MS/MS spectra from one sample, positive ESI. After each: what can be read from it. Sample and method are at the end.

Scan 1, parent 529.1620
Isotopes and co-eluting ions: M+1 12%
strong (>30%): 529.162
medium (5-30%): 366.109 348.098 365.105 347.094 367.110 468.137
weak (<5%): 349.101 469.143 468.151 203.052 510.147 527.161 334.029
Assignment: Ion formula probably C18H32NaO16+. What was isolated is the M+2 isotope of that ion. Retention time: 12.7 min. CE 15.

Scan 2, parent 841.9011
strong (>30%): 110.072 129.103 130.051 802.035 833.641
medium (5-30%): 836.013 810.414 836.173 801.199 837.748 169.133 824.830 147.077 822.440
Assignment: Reads as multiply charged ion. This ion alone may not settle the call. The spectrum may be mixed. Retention time: 13.8 min. CE 15.

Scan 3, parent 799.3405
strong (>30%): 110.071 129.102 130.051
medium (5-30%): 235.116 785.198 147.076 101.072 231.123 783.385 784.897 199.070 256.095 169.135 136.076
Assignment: By mass alone: 147.076 C5H11N2O3+, 110.071 C5H8N3+, 101.072 C4H9N2O+. Often a marker: 110.071 (histidine immonium); isomers are possible. No confident formula. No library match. The spectrum may be mixed. Retention time: 13.9 min. CE 15.

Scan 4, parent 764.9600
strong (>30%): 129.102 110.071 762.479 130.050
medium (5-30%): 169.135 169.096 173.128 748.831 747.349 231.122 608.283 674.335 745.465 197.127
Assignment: By mass alone: 130.050 C5H8NO3+, 110.071 C5H8N3+. Often a marker: 110.071 (histidine immonium); isomers are possible. No confident formula. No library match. The spectrum may be mixed. Retention time: 13.9 min. CE 15.

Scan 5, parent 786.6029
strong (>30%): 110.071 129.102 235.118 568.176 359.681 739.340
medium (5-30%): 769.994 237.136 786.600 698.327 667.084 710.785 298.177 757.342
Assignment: Ion formula C44H85NO8P+; adduct and structure open. A better scan would help confirm this. Much of the strong signal is not assigned to this ion. The spectrum may be mixed. Retention time: 13.7 min. CE 15.

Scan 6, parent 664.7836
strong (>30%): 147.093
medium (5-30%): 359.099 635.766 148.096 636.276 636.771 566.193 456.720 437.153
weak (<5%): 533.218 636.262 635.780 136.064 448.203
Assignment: Reads as multiply charged ion. This ion alone may not settle the call. The spectrum may be mixed. Retention time: 12.7 min. CE 15.

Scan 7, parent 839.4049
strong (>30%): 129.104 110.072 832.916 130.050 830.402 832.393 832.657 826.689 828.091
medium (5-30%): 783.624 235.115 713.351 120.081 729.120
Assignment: By mass alone: 130.050 C5H8NO3+, 120.081 C8H10N+, 110.072 C5H8N3+. Often a marker: 120.081 (phenylalanine immonium), 110.072 (histidine immonium); isomers are possible. No confident formula. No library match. The spectrum may be mixed. Retention time: 14.0 min. CE 15.

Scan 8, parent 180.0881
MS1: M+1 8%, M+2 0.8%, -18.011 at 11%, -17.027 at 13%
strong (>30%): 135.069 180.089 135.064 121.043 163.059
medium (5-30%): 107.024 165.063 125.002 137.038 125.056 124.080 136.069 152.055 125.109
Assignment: Ion formula probably C7H10N5O+. A better scan would help confirm this. Much of the strong signal is not assigned to this ion. Retention time: 12.7 min. CE 15.

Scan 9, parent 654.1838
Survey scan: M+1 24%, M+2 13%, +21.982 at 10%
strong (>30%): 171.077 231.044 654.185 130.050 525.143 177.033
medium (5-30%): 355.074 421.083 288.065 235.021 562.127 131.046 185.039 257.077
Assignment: Ion formula probably C22H36N7O12S2+. Retention time: 12.4 min. CE 15.
Peak assignments: 130.050 = C5H8NO3+; 131.046 = C4H7N2O3+; 171.077 = C7H11N2O3+; 177.033 = C5H9N2O3S+; 257.077 = C10H13N2O6+; 525.143 = C17H29N6O9S2+ loss of C5H7NO3; 654.185 = C22H36N7O12S2+ precursor

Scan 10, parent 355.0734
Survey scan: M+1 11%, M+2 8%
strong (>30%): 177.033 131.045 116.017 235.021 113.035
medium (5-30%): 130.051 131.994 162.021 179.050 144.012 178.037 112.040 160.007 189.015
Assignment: Tentatively Cys-Gly disulfide, NC(CSSCC(N)C(=O)NCC(=O)O)C(=O)NCC(=O)O or a related isomer (C10H18N4O6S2, [M+H]+). Retention time: 12.6 min. CE 15.
Peak assignments: 112.040 = C5H6NO2+; 113.035 = C4H5N2O2+; 116.017 = C4H6NOS+; 130.051 = C5H8NO3+; 131.045 = C4H7N2O3+; 144.012 = C5H6NO2S+; 160.007 = C5H6NO3S+ loss of C5H13N3O3S; 177.033 = C5H9N2O3S+ loss of C5H10N2O3S; 179.050 = C5H11N2O3S+ loss of C5H8N2O3S; 235.021 = C7H11N2O3S2+ loss of C3H8N2O3
Chance of each structure for C10H18N4O6S2 [M+H]+: Cys-Gly disulfide, NC(CSSCC(N)C(=O)NCC(=O)O)C(=O)NCC(=O)O (40%); other (60%)

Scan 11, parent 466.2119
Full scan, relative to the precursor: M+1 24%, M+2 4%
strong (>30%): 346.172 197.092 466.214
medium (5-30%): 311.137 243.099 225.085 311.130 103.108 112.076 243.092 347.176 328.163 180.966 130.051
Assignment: By mass alone: 130.051 C5H8NO3+, 112.076 C6H10NO+. No confident formula. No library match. Retention time: 12.8 min. CE 15.

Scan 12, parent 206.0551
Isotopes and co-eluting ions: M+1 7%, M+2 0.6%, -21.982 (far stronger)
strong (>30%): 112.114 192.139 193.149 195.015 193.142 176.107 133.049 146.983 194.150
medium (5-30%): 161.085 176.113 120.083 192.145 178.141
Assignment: Ion formula C5H14NNaO4P+; adduct and structure open. This ion alone may not settle the call. Much of the strong signal is not assigned to this ion. Retention time: 13.1 min. CE 15.

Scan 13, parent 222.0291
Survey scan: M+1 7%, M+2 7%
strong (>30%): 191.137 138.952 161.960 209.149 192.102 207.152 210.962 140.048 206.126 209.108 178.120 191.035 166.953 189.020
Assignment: Ion formula C5H14KNO4P+; adduct and structure open. This ion alone may not settle the call. Much of the strong signal is not assigned to this ion. Retention time: 13.2 min. CE 15.

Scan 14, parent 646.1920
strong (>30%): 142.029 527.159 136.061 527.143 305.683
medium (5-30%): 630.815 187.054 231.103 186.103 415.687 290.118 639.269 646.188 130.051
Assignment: By mass alone: 130.051 C5H8NO3+. Tentative formulas, best first: C38H29N3NaO6+ 0.09. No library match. The spectrum may be mixed. Retention time: 12.8 min. CE 15.

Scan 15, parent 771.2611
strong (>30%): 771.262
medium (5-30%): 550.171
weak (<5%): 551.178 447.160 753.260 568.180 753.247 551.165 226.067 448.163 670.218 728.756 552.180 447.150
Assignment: Likely formula C28H48N2O21 ([M+Na]+, ion C28H48N2NaO21+). Class: Organooxygen compounds. The spectrum may be mixed. Retention time: 13.0 min. CE 15.
Peak assignments: 447.160 = C16H28N2NaO11+; 551.165 = C22H31O16+; 771.262 = C28H48N2NaO21+ precursor
Chance of each structure for C28H48N2O21 [M+Na]+: alpha-Galp-(1->3)-Galp-(1->4)-GlcpNAc-(1->6)-GalpNAc, CC(=O)NC1C(O)OC(COC2OC(CO)C(OC3OC(CO)C(O)C(OC4OC(CO)C(O)C(O)C4O)C3O)C(O)C2NC(C)=O)C(O)C1O (21%); alpha-Manp-(1->3)-Manp-(1->4)-GlcpNAc-(1->4)-GlcpNAc, CC(=O)NC1C(O)OC(CO)C(OC2OC(CO)C(OC3OC(CO)C(O)C(OC4OC(CO)C(O)C(O)C4O)C3O)C(O)C2NC(C)=O)C1O (18%); CC(=O)NC1C(O)OC(COC2OC(CO)C(OC3OC(CO)C(OC4OC(CO)C(O)C(O)C4O)C(O)C3O)C(O)C2NC(C)=O)C(O)C1O (11%); Glycan Man2a, CC(=O)NC1C(O)OC(CO)C(OC2OC(CO)C(OC3OC(COC4OC(CO)C(O)C(O)C4O)C(O)C(O)C3O)C(O)C2NC(C)=O)C1O (11%); CC(=O)NC1C(O)OC(CO)C(OC2OC(CO)C(OC3OC(CO)C(OC4OC(CO)C(O)C(O)C4O)C(O)C3O)C(O)C2NC(C)=O)C1O (7%); other (32%)

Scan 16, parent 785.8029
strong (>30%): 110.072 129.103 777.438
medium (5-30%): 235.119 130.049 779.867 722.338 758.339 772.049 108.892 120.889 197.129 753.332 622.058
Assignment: By mass alone: 130.049 C5H8NO3+, 129.103 C6H13N2O+. No confident formula. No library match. The spectrum may be mixed. Retention time: 13.8 min. CE 15.

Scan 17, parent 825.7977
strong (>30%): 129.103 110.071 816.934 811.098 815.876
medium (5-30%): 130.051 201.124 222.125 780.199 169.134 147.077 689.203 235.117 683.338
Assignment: By mass alone: 147.077 C5H11N2O3+, 130.051 C5H8NO3+, 129.103 C6H13N2O+, 110.071 C5H8N3+. Often a marker: 110.071 (histidine immonium); isomers are possible. No confident formula. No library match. The spectrum may be mixed. Retention time: 13.9 min. CE 15.

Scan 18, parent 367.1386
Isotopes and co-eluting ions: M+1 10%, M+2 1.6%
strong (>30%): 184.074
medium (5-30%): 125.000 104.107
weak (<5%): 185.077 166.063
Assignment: Likely Phosphocholine, C[N+](C)(C)CCOP(=O)([O-])O (C5H14NO4P, [2M+H]+). This ion alone may not settle the call. Retention time: 13.1 min. CE 15.
Peak assignments: 104.107 = C5H14NO+ choline; 125.000 = C2H6O4P+; 184.074 = C5H15NO4P+ phosphocholine head group

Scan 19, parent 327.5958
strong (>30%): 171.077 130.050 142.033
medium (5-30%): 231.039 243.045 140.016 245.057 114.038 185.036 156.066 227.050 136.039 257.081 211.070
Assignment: No confident formula. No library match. Retention time: 12.5 min. CE 15.

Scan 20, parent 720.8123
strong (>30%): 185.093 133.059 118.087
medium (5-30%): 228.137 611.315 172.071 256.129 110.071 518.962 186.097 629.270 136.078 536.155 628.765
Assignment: By mass alone: 118.087 C5H12NO2+, 110.071 C5H8N3+. Often a marker: 110.071 (histidine immonium); isomers are possible. No confident formula. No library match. The spectrum may be mixed. Retention time: 13.0 min. CE 15.

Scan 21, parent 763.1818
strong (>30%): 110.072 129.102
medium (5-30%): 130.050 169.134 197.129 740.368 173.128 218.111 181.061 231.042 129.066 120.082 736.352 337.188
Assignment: By mass alone: 130.050 C5H8NO3+, 129.066 C5H9N2O2+. No confident formula. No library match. The spectrum may be mixed. Retention time: 13.9 min. CE 15.

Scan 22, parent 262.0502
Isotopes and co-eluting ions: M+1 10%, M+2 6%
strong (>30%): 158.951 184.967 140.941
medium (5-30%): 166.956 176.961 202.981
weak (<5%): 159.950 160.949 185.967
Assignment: Reads as inorganic or metal-containing ion. Retention time: 13.2 min. CE 15.

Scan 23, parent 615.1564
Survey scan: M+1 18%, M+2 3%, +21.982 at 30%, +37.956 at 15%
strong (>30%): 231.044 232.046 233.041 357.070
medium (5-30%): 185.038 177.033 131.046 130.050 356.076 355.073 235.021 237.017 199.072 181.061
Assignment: By mass alone: 130.050 C5H8NO3+. No confident formula. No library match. Retention time: 12.5 min. CE 15.

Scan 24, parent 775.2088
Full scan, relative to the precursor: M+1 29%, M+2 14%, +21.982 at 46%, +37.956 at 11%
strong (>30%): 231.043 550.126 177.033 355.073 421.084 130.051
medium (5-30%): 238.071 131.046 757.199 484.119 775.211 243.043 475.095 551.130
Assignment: Ion formula probably C26H43N6O17S2+. Retention time: 12.5 min. CE 15.
Peak assignments: 130.051 = C5H8NO3+; 131.046 = C4H7N2O3+; 231.043 = C8H11N2O4S+; 775.211 = C26H43N6O17S2+ precursor
Chance of each structure for C26H42N6O17S2 [M+H]+: NC(CCC(=O)NC(CSSCC(NC(=O)CCC(NCC(=O)C(O)C(O)C(O)CO)C(=O)O)C(=O)NCC(=O)O)C(=O)NCC(=O)O)C(=O)O (in silico) (17%); other (83%)

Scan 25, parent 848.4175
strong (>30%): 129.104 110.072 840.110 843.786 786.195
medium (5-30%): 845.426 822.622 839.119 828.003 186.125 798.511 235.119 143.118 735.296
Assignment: No confident formula. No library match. The spectrum may be mixed. Retention time: 13.8 min. CE 15.

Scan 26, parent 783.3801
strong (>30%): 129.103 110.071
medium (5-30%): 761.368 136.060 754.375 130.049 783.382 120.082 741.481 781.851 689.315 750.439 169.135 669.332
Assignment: By mass alone: 169.135 C9H17N2O+, 129.103 C6H13N2O+, 120.082 C8H10N+, 110.071 C5H8N3+. Often a marker: 120.082 (phenylalanine immonium), 110.071 (histidine immonium); isomers are possible. No confident formula. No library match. The spectrum may be mixed. Retention time: 13.7 min. CE 15.

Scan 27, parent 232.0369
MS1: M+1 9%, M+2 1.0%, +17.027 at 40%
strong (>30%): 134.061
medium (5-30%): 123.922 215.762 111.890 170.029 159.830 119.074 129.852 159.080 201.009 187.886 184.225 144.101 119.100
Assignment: Ion formula probably C8H11NO5P+. Much of the strong signal is not assigned to this ion. Retention time: 13.0 min. CE 15.

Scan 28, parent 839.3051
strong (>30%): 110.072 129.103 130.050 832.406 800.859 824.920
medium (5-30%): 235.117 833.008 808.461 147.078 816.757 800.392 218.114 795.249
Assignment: By mass alone: 130.050 C5H8NO3+, 129.103 C6H13N2O+. No confident formula. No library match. The spectrum may be mixed. Retention time: 13.9 min. CE 15.

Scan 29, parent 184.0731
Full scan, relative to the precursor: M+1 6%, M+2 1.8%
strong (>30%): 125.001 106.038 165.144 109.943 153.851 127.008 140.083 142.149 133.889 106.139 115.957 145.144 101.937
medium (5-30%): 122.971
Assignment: Ion formula C5H15NO4P+; adduct and structure open. A better scan would help confirm this. Much of the strong signal is not assigned to this ion. Retention time: 13.6 min. CE 15.

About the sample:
Acquired on: Waters SYNAPT G2-S
